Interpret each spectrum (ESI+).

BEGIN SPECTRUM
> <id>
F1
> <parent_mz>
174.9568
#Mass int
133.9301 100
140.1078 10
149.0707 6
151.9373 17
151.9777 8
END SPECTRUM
Reads as inorganic or metal-containing ion. Estimated probability 0.80. Retention time: 578 s.

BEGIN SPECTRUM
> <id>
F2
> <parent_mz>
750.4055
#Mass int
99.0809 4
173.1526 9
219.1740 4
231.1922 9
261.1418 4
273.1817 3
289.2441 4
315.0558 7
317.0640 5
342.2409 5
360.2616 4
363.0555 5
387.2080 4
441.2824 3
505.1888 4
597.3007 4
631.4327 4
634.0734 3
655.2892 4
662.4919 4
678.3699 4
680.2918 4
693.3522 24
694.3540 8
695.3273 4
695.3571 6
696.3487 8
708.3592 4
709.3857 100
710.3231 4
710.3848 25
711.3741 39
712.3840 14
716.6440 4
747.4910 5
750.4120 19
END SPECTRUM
Tentative formulas, best first: C39H60NO13+ (83% of fragment height). Retention time: 581 s.

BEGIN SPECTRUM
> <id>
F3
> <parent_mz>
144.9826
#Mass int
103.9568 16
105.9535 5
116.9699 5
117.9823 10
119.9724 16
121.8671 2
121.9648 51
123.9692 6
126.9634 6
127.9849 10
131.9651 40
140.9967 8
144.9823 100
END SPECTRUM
Reads as inorganic or metal-containing ion. Estimated probability 0.80. Retention time: 582 s.

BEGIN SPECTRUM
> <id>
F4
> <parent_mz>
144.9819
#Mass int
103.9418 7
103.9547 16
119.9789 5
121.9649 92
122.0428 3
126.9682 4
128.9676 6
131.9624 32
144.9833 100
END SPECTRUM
Reads as inorganic or metal-containing ion. Estimated probability 0.80. Retention time: 584 s.

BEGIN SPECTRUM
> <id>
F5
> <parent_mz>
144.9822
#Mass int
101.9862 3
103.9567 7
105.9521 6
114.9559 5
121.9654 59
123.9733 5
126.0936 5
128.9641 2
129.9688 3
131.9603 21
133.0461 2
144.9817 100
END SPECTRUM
Reads as inorganic or metal-containing ion. Estimated probability 0.80. Retention time: 584 s.

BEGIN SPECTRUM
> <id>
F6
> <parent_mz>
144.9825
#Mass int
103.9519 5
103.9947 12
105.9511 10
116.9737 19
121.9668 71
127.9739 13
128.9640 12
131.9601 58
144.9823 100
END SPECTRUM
Probably not a sample metabolite as such: chromium adduct ion, CrC2H7NO3+. Estimated probability 0.86. Retention time: 586 s.

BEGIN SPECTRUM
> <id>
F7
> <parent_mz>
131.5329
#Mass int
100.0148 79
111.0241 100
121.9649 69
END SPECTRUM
Reads as inorganic or metal-containing ion. This scan alone may not settle the call. Estimated probability 0.78. Retention time: 587 s.

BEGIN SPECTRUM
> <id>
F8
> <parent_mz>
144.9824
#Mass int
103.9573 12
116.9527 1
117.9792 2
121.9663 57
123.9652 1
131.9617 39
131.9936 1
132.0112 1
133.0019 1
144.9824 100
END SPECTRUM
Reads as inorganic or metal-containing ion. Estimated probability 0.80. Retention time: 594 s.

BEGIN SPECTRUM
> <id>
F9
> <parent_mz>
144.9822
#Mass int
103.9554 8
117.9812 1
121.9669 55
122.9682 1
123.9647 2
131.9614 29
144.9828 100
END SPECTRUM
Tentative composition C5H2N2NaS+. This scan alone may not settle the call. Retention time: 595 s.

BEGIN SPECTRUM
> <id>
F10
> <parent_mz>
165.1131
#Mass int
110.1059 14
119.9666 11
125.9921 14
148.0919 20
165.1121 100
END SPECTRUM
Tentative composition C8H13N4+. This scan alone may not settle the call. Retention time: 598 s.

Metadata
Source: Homo sapiens
Mass spectrometer: maXis
Preparation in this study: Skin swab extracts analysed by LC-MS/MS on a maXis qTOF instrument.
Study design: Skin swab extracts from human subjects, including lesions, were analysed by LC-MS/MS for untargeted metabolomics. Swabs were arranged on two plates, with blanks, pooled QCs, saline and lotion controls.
This injection: material: skin swab extract
Study: skin swabs
